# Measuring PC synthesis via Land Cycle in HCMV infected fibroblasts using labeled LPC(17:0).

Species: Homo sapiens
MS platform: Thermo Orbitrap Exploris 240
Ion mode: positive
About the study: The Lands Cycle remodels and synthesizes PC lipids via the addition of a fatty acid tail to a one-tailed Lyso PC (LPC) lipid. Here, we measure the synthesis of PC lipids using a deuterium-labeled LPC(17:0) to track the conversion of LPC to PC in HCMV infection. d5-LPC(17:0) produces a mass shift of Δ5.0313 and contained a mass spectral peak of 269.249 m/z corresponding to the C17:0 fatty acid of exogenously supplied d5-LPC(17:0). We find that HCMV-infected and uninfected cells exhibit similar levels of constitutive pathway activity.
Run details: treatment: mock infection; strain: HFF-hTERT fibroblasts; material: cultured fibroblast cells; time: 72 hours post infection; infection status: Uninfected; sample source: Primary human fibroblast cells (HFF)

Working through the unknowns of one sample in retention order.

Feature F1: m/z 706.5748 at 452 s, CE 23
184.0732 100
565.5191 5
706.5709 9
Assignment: Tentatively the lipid PC O-31:0 (C39H80NO7P, [M+H]+). The spectrum may be mixed.
Peaks:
706.5709 = C39H81NO7P+ precursor
565.5191 = C36H69O4+
184.0732 = C5H15NO4P+

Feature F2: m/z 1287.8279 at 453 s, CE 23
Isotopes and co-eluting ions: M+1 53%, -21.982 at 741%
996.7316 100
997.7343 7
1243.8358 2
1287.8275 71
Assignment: Tentatively GM3 d20:1/22:0, CCCCCCCCCCCCCCCC=CC(O)C(COC1OC(CO)C(OC2OC(CO)C(O)C(OC3(C(=O)O)CC(O)C(NC(C)=O)C(C(O)C(O)CO)O3)C2O)C(O)C1O)NC(=O)CCCCCCCCCCCCCCCCCCCCC or a related isomer (C65H120N2O21, [M+Na]+). Class: Sphingolipids.
Structure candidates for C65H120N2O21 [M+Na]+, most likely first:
GM3 d18:1/24:0, CCCCCCCCCCCCCC=CC(O)C(COC1OC(CO)C(OC2OC(CO)C(O)C(OC3(C(=O)O)CC(O)C(NC(C)=O)C(C(O)C(O)CO)O3)C2O)C(O)C1O)NC(=O)CCCCCCCCCCCCCCCCCCCCCCC, p=0.14
CCCCCCCCCCCCCCCCCCCCCC=CC(O)C(COC1OC(CO)C(OC2OC(CO)C(O)C(OC3(C(=O)O)CC(O)C(NC(C)=O)C(C(O)C(O)CO)O3)C2O)C(O)C1O)NC(=O)CCCCCCCCCCCCCCC, p=0.05
CCCCCCCCCCCCCCCCCCCC=CC(O)C(COC1OC(CO)C(OC2OC(CO)C(O)C(OC3(C(=O)O)CC(O)C(NC(C)=O)C(C(O)C(O)CO)O3)C2O)C(O)C1O)NC(=O)CCCCCCCCCCCCCCCCC, p=0.04
GM3 d20:1/22:0, CCCCCCCCCCCCCCCC=CC(O)C(COC1OC(CO)C(OC2OC(CO)C(O)C(OC3(C(=O)O)CC(O)C(NC(C)=O)C(C(O)C(O)CO)O3)C2O)C(O)C1O)NC(=O)CCCCCCCCCCCCCCCCCCCCC, p=0.03
none of these, p=0.74

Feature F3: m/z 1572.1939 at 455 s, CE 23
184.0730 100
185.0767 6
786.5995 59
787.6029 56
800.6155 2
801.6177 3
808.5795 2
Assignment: Composition C88H169N2O16P2+; not identified further. Another ion of the same compound would help confirm this. Some main peaks are unassigned, so the spectrum may be mixed.

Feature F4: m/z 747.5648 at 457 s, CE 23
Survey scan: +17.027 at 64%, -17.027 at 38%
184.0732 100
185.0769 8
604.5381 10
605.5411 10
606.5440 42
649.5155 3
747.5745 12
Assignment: Ion formula probably C40H80N2O8P+. Another ion of the same compound would help confirm this.
Peaks:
606.5440 = C38H72NO4+
184.0732 = C5H15NO4P+

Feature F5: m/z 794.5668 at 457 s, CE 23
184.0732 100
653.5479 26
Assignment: Composition C45H81NO8P+; not identified further. Class: Glycerophospholipids. A better scan would help confirm this. The spectrum may be mixed.
Peaks:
184.0732 = C5H15NO4P+

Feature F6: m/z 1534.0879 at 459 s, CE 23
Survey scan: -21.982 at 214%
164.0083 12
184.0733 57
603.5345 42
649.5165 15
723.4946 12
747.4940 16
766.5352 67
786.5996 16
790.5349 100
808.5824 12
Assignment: Ion formula probably C84H156N2NaO16P2+. Another ion of the same compound would help confirm this. Some main peaks are unassigned, so the spectrum may be mixed.

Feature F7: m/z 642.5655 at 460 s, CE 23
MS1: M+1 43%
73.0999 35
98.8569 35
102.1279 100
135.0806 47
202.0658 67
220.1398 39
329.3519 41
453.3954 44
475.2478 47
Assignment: Composition C38H76NO6+; not identified further. A better scan would help confirm this.

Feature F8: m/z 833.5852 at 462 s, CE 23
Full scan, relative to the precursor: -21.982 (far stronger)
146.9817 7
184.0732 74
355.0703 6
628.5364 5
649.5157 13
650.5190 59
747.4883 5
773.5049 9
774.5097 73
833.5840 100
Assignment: Ion formula probably C46H84NNaO8P+. Class: Glycerophospholipids. The selected precursor is its M+1 isotope peak.

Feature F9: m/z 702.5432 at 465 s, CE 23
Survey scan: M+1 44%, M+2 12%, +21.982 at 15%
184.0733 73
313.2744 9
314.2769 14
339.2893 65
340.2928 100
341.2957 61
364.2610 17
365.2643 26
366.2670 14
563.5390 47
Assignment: Composition C39H77NO7P+; not identified further. Class: Glycerophospholipids.
Peaks:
563.5390 = C37H71O3+
364.2610 = C18H39NO4P+
339.2893 = C21H39O3+
313.2744 = C19H37O3+
184.0733 = C5H15NO4P+

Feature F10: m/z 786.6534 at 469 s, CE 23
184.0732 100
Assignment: Likely the lipid SM 40:2;O2 (C45H89N2O6P, [M+H]+). The selected precursor is its M+1 isotope peak. The spectrum may be mixed.

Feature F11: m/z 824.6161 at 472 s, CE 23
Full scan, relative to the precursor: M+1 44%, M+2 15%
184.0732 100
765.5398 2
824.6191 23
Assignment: C47H87NO8P+; most likely C47H86NO8P as [M+H]+. No structure assigned. Class: Glycerophospholipids.
Peaks:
824.6191 = C47H87NO8P+ precursor
184.0732 = C5H15NO4P+

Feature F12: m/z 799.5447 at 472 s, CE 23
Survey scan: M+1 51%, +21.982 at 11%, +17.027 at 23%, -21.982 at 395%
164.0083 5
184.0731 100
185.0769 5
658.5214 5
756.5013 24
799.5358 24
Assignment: Ion formula probably C45H78NNaO7P+. Class: Glycerophospholipids. The selected precursor is its M+1 isotope peak.

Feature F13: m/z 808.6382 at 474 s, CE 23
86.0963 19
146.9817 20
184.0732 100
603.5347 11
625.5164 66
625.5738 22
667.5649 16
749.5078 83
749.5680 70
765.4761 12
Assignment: Composition C45H89N2NaO6P+; not identified further. The selected precursor is its M+1 isotope peak. The spectrum may be mixed.

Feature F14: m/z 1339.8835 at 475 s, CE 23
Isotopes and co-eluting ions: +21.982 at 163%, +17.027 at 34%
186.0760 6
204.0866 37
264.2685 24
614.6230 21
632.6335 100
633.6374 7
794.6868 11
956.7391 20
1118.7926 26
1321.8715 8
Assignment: Composition C68H127N2O23+; not identified further. Some main peaks are unassigned, so the spectrum may be mixed.

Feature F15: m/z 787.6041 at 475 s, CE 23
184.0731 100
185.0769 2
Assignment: Composition C44H85NO8P+; not identified further. Class: Glycerophospholipids. The selected precursor is its M+1 isotope peak.

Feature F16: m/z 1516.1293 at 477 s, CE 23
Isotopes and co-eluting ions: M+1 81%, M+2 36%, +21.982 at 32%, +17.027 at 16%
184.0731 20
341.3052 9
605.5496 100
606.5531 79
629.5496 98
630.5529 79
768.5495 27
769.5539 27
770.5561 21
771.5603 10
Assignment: Ion formula probably C84H161N2O16P2+. Another ion of the same compound would help confirm this. Some main peaks are unassigned, so the spectrum may be mixed.

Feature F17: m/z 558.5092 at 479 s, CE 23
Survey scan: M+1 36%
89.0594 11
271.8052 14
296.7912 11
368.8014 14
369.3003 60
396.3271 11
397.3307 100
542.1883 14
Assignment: Tentative formulas, best first: C33H68NO5+ (score 0.10, explains 9%). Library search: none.

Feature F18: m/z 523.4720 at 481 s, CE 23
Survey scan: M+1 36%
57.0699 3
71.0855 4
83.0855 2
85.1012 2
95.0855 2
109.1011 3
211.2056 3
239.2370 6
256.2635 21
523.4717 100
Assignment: Ion formula probably C33H63O4+. The call may need more than this one scan.
Peaks:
523.4717 = C33H63O4+ precursor
239.2370 = C16H31O+
211.2056 = C14H27O+
109.1011 = C8H13+
95.0855 = C7H11+
85.1012 = C6H13+
83.0855 = C6H11+
71.0855 = C5H11+
57.0699 = C4H9+

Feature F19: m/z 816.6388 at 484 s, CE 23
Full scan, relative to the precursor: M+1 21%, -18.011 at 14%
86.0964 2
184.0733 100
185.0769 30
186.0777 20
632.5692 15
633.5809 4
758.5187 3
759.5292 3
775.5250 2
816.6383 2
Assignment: Likely the lipid PC 38:2 (C46H88NO8P, [M+H]+). The selected precursor is its M+2 isotope peak.

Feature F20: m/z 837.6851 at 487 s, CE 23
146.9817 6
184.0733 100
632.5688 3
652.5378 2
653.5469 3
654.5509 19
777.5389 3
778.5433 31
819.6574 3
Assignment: Likely the lipid SM 44:4;O2 (C49H93N2O6P, [M+H]+). The spectrum may be mixed.
Peaks:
184.0733 = C5H15NO4P+

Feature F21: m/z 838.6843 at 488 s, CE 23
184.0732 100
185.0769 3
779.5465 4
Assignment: Likely the lipid SM 44:4;O2 (C49H93N2O6P, [M+H]+). The selected precursor is its M+1 isotope peak. The spectrum may be mixed.

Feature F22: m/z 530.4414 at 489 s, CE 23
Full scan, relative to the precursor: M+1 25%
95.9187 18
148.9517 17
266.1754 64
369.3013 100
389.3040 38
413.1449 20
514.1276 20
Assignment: Ion formula probably C30H60NO6+.

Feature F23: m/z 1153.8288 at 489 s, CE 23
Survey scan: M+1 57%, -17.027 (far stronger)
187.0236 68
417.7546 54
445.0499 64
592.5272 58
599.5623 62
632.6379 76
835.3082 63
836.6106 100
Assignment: Ion formula probably C60H117N2O18+. Some main peaks are unassigned, so the spectrum may be mixed.

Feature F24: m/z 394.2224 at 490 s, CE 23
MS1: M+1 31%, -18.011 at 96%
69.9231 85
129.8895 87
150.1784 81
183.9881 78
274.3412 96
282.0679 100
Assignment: Ion formula probably C21H32NO6+. A better scan would help confirm this.

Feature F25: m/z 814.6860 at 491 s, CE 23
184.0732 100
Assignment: Likely the lipid SM 42:2;O2 (C47H93N2O6P, [M+H]+). The selected precursor is its M+1 isotope peak. The spectrum may be mixed.

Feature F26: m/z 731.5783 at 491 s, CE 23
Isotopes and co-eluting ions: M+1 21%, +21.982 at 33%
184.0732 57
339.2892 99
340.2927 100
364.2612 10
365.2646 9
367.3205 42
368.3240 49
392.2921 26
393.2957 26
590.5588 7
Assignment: Composition C41H81NO7P+; not identified further. Class: Glycerophospholipids. The selected precursor is its M+1 isotope peak.

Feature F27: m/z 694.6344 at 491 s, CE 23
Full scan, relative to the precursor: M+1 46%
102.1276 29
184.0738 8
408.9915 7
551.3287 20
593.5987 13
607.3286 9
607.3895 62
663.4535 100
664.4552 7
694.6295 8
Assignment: Ion formula probably C43H84NO5+. A better scan would help confirm this. Some main peaks are unassigned, so the spectrum may be mixed.

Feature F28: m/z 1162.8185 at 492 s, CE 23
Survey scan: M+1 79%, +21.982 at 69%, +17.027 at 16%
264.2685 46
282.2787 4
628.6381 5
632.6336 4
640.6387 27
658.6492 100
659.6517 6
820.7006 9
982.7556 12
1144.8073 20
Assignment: Tentatively CCCCCC=CCCC=CC(O)C(COC1OC(CO)C(OC2OC(CO)C(OC3OC(CO)C(O)C(O)C3O)C(O)C2O)C(O)C1O)NC(=O)CCCCCCCCCCCCCCCCCCCCCCCCCCCCC or a related isomer (C62H115NO18, [M+H]+). Class: Sphingolipids.
Peaks:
1144.8073 = C62H114NO17+
982.7556 = C56H104NO12+
820.7006 = C50H94NO7+
658.6492 = C44H84NO2+
282.2787 = C18H36NO+
264.2685 = C18H34N+
Structure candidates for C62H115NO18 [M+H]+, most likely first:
CCCCCCCCC=CCCCCCCCCCCCCCCCC(=O)NC(COC1OC(CO)C(OC2OC(CO)C(OC3OC(CO)C(O)C(O)C3O)C(O)C2O)C(O)C1O)C(O)C=CCCCCCCCCCCCCC, p=0.16
iGb3Cer d18:1/26:1, CCCCCCCCC=CCCCCCCCCCCCCCCCC(=O)NC(COC1OC(CO)C(OC2OC(CO)C(O)C(OC3OC(CO)C(O)C(O)C3O)C2O)C(O)C1O)C(O)C=CCCCCCCCCCCCCC, p=0.03
CCCCCC=CCCC=CC(O)C(COC1OC(CO)C(OC2OC(CO)C(OC3OC(CO)C(O)C(O)C3O)C(O)C2O)C(O)C1O)NC(=O)CCCCCCCCCCCCCCCCCCCCCCCCCCCCC, p=0.03
none of these, p=0.78

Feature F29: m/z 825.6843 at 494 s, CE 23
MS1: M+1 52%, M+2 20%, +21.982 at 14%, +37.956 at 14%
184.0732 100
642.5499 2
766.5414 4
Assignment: Ion formula probably C48H94N2O6P+.
Peaks:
184.0732 = C5H15NO4P+

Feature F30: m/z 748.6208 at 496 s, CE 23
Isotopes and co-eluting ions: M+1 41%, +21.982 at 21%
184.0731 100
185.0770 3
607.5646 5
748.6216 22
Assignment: C42H87NO7P+; most likely C42H86NO7P as [M+H]+. No structure assigned. Class: Glycerophospholipids.
Peaks:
748.6216 = C42H87NO7P+ precursor
607.5646 = C39H75O4+
184.0731 = C5H15NO4P+

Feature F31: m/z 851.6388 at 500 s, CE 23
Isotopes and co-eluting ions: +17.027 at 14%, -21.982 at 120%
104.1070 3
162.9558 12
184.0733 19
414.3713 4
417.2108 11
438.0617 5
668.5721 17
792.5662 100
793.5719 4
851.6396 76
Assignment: Ion formula probably C47H93KN2O6P+. Another ion of the same compound would help confirm this.
Peaks:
851.6396 = C47H93KN2O6P+ precursor
792.5662 = C44H84KNO6P+
162.9558 = C2H5KO4P+

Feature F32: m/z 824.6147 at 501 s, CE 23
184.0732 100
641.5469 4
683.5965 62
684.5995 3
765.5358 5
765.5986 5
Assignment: Composition C47H87NO8P+; not identified further. Class: Glycerophospholipids. A better scan would help confirm this. The spectrum may be mixed.
Peaks:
683.5965 = C45H79O4+
184.0732 = C5H15NO4P+

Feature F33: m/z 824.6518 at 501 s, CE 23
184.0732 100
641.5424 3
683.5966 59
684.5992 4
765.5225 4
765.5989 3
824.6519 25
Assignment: C48H91NO7P+; most likely C48H90NO7P as [M+H]+. No structure assigned. The spectrum may be mixed.
Peaks:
824.6519 = C48H91NO7P+ precursor
683.5966 = C45H79O4+
184.0732 = C5H15NO4P+

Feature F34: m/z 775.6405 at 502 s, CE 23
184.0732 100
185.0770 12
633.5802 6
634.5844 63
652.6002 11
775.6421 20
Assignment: Likely the lipid PC O-36:1 (C44H88NO7P, [M+H]+). The selected precursor is its M+1 isotope peak. The spectrum may be mixed.
